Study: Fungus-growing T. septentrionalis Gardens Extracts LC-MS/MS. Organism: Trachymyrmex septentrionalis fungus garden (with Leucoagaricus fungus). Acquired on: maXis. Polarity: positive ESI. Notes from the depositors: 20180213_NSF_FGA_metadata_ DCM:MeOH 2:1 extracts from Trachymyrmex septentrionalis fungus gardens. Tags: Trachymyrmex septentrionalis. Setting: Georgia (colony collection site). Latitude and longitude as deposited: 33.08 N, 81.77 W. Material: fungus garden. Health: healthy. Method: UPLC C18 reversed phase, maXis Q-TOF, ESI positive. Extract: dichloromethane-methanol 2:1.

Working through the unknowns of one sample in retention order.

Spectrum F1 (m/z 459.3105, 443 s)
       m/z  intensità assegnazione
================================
   149.134       1000  C11H17+
   459.311        900 C28H43O5+ precursor
   315.233        797 C21H31O2+
   191.105        655 C12H15O2+
   107.085        331   C8H11+
   219.212        260  C16H27+
   121.102        256   C9H13+
   316.228        251
   168.994        245
   189.092        231 C12H13O2+
Interpretation: Tentative composition C28H43O5+.

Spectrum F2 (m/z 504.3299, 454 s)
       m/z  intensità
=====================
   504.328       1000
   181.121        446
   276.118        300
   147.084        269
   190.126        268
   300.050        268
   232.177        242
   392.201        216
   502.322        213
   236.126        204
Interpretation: Tentative composition C27H47NNaO6+. This scan alone may not settle the call.

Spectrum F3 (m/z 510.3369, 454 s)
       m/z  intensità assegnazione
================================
   239.143       1000 C17H19O+
   191.147        199
   295.211        170
   343.206        113 C25H27O+
   199.081        108
   265.160        104 C19H21O+
   192.146         82
   161.099         72
   296.205         68
   239.101         63
Interpretation: Ion C35H44NO2+, likely [M+NH4]+ of C35H40O2; structure open. This scan alone may not settle the call.

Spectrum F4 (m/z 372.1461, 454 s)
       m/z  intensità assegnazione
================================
   316.085       1000 C17H18NOS2+
   372.146        919 C21H26NOS2+ precursor
   260.019        276 C13H10NOS2+
   191.146        181
   330.285         92
   261.017         85
   208.022         83
   316.041         79
   168.008         70
   165.985         60
Interpretation: Ion C21H26NOS2+, likely [M+H]+ of C21H25NOS2; structure open.
Structure candidates for C21H25NOS2 [M+H]+, most likely first: CC(C)(C)c1cc(Sc2nc3ccccc3s2)cc(C(C)(C)C)c1O (in silico) 19%; CC(C)(C)c1cc(Sc2nc3ccccc3s2)c(O)c(C(C)(C)C)c1 (in silico) 4%; something else 77%

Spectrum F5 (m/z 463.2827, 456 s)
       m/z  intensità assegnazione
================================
   463.278       1000 C28H40NaO4+ precursor
   355.226        763
   191.144        668 C13H19O+
   167.995        351
   251.128        194 C14H19O4+
   168.997        179
   423.298        149
   260.207        136
   429.069        136
   207.036        131
Interpretation: Tentative composition C28H40NaO4+. This scan alone may not settle the call.
Structure candidates for C28H40O4 [M+Na]+, most likely first: Jiangxienone, CC(C)C(C)C=CC(C)C1CCC2C(=CC(=O)OC3(C)CCC=CC3=O)C(=O)CCC21C 25%; something else 75%

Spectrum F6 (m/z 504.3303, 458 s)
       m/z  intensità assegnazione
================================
   504.334       1000 C27H47NNaO6+ precursor
   444.314        427 C27H42NO4+
   236.126        328 C11H19NNaO3+
   254.137        237 C11H21NNaO4+
   190.121        210 C10H17NNaO+
   392.202        207 C19H31NNaO6+
   332.178        150
   249.110        142 C12H18NaO4+
   216.097        128
   247.090        105
Interpretation: Ion C27H47NNaO6+, likely [M+Na]+ of C27H47NO6; structure open. This scan alone may not settle the call.

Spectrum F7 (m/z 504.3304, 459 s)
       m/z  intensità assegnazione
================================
   504.329       1000 C27H47NNaO6+ precursor
   444.307        332 C25H43NNaO4+
   236.133        280
   254.140        151 C13H20NO4+
   332.190        114
   163.113        101 C11H15O+
   216.094         93 C17H12+•
   162.127         88 C11H16N+
   121.065         80   C8H9O+
   388.238         76
Interpretation: Ion C27H47NNaO6+, likely [M+Na]+ of C27H47NO6; structure open. This scan alone may not settle the call.

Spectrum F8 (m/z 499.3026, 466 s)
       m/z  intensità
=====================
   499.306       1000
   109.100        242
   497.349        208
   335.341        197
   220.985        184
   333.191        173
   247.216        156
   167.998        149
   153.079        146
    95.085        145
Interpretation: Tentative composition C28H44NaO6+. This spectrum alone may not be enough to confirm it.
